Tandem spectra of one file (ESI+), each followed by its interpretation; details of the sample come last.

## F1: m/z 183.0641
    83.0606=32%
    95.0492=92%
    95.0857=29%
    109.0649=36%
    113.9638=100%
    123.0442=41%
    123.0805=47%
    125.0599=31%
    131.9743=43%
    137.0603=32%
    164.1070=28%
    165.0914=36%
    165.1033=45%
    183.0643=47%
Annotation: Neutral losses: C2H4O2 to 123.0442, C2H2O3 to 109.0649. The ion is C9H11O4+. A better scan would help confirm this. Retention time: 30 s.

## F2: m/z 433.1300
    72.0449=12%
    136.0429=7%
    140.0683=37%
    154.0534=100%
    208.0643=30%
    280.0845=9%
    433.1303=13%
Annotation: Ion C14H29N2O9S2+, likely [M+H]+ of C14H28N2O9S2; structure open. Retention time: 30 s.
Ranked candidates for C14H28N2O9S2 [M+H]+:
  CC(C)(CS(=O)(=O)O)NC(=O)CCOCCC(=O)NC(C)(C)CS(=O)(=O)O (in silico), p=0.13
  not listed, p=0.87

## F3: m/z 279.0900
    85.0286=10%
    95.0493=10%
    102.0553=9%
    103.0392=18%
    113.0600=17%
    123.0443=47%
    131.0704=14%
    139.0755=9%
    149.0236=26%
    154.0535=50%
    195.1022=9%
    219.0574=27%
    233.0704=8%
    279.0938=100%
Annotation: Small ions: 103.0392 C4H7O3+, 85.0286 C4H5O2+. Formula: undetermined. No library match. Retention time: 30 s.

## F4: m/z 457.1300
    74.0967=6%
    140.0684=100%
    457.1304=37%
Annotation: The ion is C18H26NaO12+. This ion alone may not settle the call. Some main peaks are unassigned, so the spectrum may be mixed. Retention time: 31 s.

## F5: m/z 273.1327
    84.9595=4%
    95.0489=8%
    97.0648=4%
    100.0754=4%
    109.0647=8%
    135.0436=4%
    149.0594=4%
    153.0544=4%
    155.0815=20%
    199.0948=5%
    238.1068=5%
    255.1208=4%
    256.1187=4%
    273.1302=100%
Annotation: Best ion formula, uncertain: C11H22NaO6+. A better scan would help confirm this. Retention time: 31 s.

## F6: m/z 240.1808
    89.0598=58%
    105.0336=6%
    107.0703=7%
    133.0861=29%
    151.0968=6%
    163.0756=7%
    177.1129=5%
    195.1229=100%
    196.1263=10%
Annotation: Neutral losses: C2H7N to 195.1229. Likely 3,6,9,12-Tetraoxatetradecan-1-ol, CCOCCOCCOCCOCCO (C10H22O5, [M+NH4]+). Likely class: Organooxygen compounds. Retention time: 32 s.
Ranked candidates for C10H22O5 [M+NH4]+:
  3,6,9,12-Tetraoxatetradecan-1-ol, CCOCCOCCOCCOCCO, p=0.72
  not listed, p=0.28

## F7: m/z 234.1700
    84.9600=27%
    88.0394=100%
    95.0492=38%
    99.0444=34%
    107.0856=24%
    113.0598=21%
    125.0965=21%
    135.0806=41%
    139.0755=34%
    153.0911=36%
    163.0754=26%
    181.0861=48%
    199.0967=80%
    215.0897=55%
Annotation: Best ion formula, uncertain: C11H24NO4+. Retention time: 32 s.

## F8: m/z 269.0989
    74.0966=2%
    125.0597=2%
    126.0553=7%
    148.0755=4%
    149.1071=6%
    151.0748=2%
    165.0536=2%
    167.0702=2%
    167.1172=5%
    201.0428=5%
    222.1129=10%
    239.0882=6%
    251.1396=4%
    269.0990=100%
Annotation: Neutral losses: CH2O to 239.0882. Small ions: 149.1071 C9H13N2+. Formula: undetermined. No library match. Retention time: 32 s.

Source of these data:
Organism or sample type: Homo sapiens
Acquired on: Q Exactive
Study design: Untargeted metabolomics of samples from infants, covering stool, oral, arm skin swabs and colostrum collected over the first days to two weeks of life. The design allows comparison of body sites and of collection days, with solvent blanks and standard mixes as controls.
Time: day 8
Extract: ethanol-water (9:1)
Method: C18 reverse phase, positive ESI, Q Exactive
Material: arm skin swab
Keywords: SEED, untargeted metabolomics, fecal
